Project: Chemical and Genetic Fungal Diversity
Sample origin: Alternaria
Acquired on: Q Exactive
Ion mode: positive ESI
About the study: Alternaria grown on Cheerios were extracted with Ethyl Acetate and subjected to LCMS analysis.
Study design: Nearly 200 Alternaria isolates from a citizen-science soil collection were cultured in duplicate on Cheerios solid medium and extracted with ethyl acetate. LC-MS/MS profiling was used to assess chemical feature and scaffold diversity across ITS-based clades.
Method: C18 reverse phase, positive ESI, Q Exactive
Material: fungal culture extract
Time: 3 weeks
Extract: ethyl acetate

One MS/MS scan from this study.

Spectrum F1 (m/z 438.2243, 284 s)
69.0699 <166> C5H9+; 81.0697 <126> C6H9+; 83.0854 <135> C6H11+; 95.0853 <152> C7H11+; 97.0647 <210> C6H9O+; 111.0803 <172> C7H11O+; 121.1009 <125>; 173.0958 <146> C12H13O+; 210.0370 <434> C7H9NNaO5+; 281.1530 <135> C19H21O2+;
419.2007 <141>; 419.2548 <115>; 420.2092 <133>; 438.2219 <999> C24H33NNaO5+ precursor
Ion C24H33NNaO5+, likely [M+Na]+ of C24H33NO5; structure open. A better scan would help confirm this. Confidence 0.82.
